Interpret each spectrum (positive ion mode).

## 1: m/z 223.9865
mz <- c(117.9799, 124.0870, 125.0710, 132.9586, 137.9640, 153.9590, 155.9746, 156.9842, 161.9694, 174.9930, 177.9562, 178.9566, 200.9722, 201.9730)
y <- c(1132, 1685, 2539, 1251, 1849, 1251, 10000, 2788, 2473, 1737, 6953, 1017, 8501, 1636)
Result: Reads as inorganic or metal-containing ion. Estimated probability 0.80. Eluted at 7.7 min.

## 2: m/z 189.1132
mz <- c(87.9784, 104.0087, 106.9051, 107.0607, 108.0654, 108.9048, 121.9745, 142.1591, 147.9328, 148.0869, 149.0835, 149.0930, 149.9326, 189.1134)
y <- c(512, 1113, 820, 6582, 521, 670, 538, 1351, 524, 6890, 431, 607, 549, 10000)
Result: Ion formula probably C10H13N4+. Estimated probability 0.50. Eluted at 7.0 min.
Peak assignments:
  107.0607 C6H7N2+ (loss of C4H6N2)
  148.0869 C8H10N3+ (loss of C2H3N)
  189.1134 C10H13N4+ (precursor)

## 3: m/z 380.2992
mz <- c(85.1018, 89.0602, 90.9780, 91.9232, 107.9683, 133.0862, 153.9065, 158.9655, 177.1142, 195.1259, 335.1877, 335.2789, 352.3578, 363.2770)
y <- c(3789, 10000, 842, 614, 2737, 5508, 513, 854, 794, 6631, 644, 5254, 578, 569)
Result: Composition C19H42NO6+; not identified further. Likely class: Carboxylic acids and derivatives. This scan alone may not settle the call. Estimated probability 0.95. Eluted at 7.0 min.
Peak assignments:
  85.1018 C6H13+
  89.0602 C4H9O2+
  133.0862 C6H13O3+
  195.1259 C11H17NO2+•
  335.2789 C18H39O5+ (loss of CH3NO)
  363.2770 C19H39O6+ (loss of NH3)

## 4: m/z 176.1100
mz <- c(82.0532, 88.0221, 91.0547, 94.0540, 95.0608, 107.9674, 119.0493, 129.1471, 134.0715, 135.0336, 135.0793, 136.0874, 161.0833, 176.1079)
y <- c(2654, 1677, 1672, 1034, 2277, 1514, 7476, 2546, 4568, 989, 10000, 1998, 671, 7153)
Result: No annotation. Eluted at 6.9 min.

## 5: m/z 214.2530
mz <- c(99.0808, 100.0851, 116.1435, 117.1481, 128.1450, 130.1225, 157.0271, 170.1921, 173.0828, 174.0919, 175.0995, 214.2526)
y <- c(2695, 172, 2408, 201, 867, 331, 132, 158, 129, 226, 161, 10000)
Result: Composition C14H32N+; not identified further. Eluted at 7.6 min.

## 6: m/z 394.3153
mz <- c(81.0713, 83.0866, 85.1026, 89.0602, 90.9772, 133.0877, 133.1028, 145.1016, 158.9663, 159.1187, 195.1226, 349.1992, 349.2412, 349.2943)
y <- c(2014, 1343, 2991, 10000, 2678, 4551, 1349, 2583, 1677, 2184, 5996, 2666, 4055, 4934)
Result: Formula candidates: C20H44NO6+, score 0.35. Mass differences fit CH3NO to 349.2943. Small ions: 145.1016 C11H13+, 89.0602 C4H9O2+, 83.0866 C6H11+. Commonly read as 89.0602 (polyethylene glycol unit), though other structures fit. Eluted at 6.8 min.

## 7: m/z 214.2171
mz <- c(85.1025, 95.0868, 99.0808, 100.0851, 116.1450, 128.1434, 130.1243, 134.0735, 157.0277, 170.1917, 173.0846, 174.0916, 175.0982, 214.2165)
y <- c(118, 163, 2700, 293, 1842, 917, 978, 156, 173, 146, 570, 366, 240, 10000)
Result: Ion formula probably C13H28NO+. This scan alone may not settle the call. Eluted at 6.7 min.

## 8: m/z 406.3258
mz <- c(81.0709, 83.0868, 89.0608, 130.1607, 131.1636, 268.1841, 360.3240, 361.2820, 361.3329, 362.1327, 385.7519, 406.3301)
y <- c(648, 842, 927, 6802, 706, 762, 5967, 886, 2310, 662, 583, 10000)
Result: Small ions: 89.0608 C4H9O2+, 81.0709 C6H9+. Eluted at 6.8 min.

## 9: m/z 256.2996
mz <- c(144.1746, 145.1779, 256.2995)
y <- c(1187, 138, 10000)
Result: Composition C17H38N+; not identified further. Estimated probability 1.00. Eluted at 7.4 min.
Peak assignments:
  144.1746 C9H22N+ (loss of C8H16)
  256.2995 C17H38N+ (precursor)

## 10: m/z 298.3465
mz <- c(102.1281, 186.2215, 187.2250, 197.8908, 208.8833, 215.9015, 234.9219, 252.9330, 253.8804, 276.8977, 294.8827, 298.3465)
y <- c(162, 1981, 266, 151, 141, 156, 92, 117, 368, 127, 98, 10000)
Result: Composition C20H44N+; not identified further. This scan alone may not settle the call. Estimated probability 0.92. Eluted at 7.8 min.
Peak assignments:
  102.1281 C6H16N+ (loss of C14H28)
  186.2215 C12H28N+ (loss of C8H16)
  298.3465 C20H44N+ (precursor)

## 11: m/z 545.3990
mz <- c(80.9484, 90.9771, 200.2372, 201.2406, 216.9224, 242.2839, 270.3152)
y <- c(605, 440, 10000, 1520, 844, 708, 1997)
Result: Formula candidates: C29H57N2O5S+, score 0.18. Eluted at 7.7 min.

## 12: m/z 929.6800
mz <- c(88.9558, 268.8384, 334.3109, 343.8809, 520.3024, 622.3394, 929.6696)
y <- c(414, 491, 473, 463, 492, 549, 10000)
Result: Ion formula probably C48H97O16+. Another ion of the same compound would help confirm this. Eluted at 7.0 min.

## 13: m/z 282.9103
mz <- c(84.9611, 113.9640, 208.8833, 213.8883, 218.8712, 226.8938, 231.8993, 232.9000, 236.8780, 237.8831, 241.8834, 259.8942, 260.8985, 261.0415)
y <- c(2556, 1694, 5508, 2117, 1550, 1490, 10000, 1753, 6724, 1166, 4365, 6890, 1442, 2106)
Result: Reads as inorganic or metal-containing ion. Estimated probability 0.80. Eluted at 7.9 min.

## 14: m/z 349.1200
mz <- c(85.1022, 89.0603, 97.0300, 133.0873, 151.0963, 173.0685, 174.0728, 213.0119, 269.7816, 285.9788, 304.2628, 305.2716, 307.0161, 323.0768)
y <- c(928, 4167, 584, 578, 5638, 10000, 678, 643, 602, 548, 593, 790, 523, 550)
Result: Small ions: 89.0603 C4H9O2+, 85.1022 C6H13+. Commonly read as 89.0603 (polyethylene glycol unit), though other structures fit. Eluted at 7.5 min.

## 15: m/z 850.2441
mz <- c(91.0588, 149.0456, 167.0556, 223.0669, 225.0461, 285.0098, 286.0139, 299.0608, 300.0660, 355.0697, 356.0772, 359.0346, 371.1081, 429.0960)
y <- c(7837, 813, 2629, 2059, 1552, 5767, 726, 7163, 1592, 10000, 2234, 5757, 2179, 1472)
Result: Reads as siloxane background ion. Estimated probability 0.95. Eluted at 6.7 min.

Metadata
Study organism: Homo sapiens
MS platform: Q Exactive
Preparation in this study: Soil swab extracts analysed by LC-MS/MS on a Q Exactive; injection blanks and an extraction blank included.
Material: soil beneath corpse left hip
Treatment: corpse decomposition
Time: 2 days since placement
Health: pre rupture
Setting: pine forest
Study: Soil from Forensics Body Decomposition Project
